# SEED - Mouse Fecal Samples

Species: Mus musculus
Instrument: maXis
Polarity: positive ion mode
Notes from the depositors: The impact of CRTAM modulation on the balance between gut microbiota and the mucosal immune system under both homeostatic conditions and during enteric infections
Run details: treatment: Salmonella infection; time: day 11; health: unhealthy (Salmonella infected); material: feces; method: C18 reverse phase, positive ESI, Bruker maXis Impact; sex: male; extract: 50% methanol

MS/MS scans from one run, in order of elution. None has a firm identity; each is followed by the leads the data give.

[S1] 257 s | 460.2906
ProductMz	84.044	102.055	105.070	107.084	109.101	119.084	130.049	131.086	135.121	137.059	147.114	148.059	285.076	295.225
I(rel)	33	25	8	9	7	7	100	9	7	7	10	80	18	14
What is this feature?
Likely formula C23H41NO8 ([M+H]+, ion C23H42NO8+). Likely class: Carboxylic acids and derivatives. (p = 0.79).
Peak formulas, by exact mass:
  84.044 = C4H6NO+
  102.055 = C4H8NO2+
  105.070 = C8H9+
  107.084 = C8H11+
  109.101 = C8H13+
  119.084 = C9H11+
  130.049 = C5H8NO3+
  137.059 = C8H9O2+
  148.059 = C5H10NO4+
  295.225 = C18H31O3+

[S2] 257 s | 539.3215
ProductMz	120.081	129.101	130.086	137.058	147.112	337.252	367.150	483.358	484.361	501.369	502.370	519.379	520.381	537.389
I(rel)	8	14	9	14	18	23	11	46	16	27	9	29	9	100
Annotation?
Ion formula C30H43N4O5+; adduct and structure open. A better scan would help confirm this. Some main peaks are unassigned, so the spectrum may be mixed.

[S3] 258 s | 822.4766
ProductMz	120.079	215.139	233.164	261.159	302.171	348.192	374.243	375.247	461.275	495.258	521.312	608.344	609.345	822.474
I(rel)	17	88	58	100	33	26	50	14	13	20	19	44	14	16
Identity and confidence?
Low-mass fragments fit 120.079 C8H10N+.

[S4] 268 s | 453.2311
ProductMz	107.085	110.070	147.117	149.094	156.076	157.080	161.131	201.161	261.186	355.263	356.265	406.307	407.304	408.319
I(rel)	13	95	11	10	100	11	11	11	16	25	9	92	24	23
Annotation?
Low-mass fragments fit 161.131 C12H17+, 147.117 C11H15+, 110.070 C5H8N3+, 107.085 C8H11+.

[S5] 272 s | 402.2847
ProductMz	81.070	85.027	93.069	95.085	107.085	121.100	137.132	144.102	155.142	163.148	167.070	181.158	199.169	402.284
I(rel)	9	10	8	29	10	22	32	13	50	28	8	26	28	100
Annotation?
Likely formula C21H39NO6 ([M+H]+, ion C21H40NO6+). (p = 0.88).
Peak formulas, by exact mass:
  81.070 = C6H9+
  93.069 = C7H9+
  95.085 = C7H11+
  107.085 = C8H11+
  121.100 = C9H13+
  137.132 = C10H17+
  144.102 = C7H14NO2+
  155.142 = C10H19O+
  163.148 = C12H19+
  167.070 = C9H11O3+
  181.158 = C12H21O+
  199.169 = C12H23O2+
  402.284 = precursor

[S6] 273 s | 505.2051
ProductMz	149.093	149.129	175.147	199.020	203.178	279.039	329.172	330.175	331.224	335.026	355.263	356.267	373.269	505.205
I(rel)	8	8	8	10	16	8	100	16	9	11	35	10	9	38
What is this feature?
Tentative composition C24H34NaO10+. (p = 0.52).
Peak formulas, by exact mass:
  149.093 = C8H14NaO+
  175.147 = C13H19+
  199.020 = C6H8NaO6+
  203.178 = C15H23+
  505.205 = precursor

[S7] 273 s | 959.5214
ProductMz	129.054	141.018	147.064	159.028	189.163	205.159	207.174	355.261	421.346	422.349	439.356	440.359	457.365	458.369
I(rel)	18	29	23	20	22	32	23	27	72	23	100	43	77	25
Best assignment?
Tentatively CC1OC(OC2C(OC3C(OC4CCC5(C)C(CCC6(C)C5CC=C5C7CC(C)(CO)CC(O)C7(C)CCC56C)C4(C)CO)OC(C(=O)O)C(O)C3O)OC(CO)C(O)C2O)C(O)C(O)C1O or a related isomer (C48H78O19, [M+H]+). (p = 0.52).
Peak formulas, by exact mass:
  129.054 = C6H9O3+
  141.018 = C6H5O4+
  147.064 = C6H11O4+
  159.028 = C6H7O5+
  189.163 = C14H21+
  207.174 = C14H23O+
  355.261 = C24H35O2+
  421.346 = C30H45O+
  439.356 = C30H47O2+
  457.365 = C30H49O3+
Chance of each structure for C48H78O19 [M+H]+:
  CC1OC(OC2C(OC3C(OC4CCC5(C)C(CCC6(C)C5CC=C5C7CC(C)(CO)CC(O)C7(C)CCC56C)C4(C)CO)OC(C(=O)O)C(O)C3O)OC(CO)C(O)C2O)C(O)C(O)C1O (0.26)
  soyasaponin A3, CC1OC(OC2C(OC3C(OC4CCC5(C)C(CCC6(C)C5CC=C5C7CC(C)(C)C(O)C(O)C7(C)CCC56C)C4(C)CO)OC(C(=O)O)C(O)C3O)OC(CO)C(O)C2O)C(O)C(O)C1O (0.11)
  CC1OC(OC2C(OC3C(OC4CCC5(C)C(CCC6(C)C5CC=C5C7CC(C)(CO)C(C)C(O)C7(C)CCC56C)C4CO)OC(C(=O)O)C(O)C3O)OC(CO)C(O)C2O)C(O)C(O)C1O (0.05)
  none of these (0.58)

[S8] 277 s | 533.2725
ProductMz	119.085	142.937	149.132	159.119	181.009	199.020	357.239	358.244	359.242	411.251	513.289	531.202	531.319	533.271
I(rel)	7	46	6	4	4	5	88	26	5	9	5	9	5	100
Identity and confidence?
Tentative composition C27H42NaO9+. (p = 0.84).
Peak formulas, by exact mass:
  119.085 = C9H11+
  149.132 = C11H17+
  181.009 = C6H6NaO5+
  199.020 = C6H8NaO6+
  357.239 = C21H34NaO3+
  411.251 = C26H35O4+
  533.271 = precursor
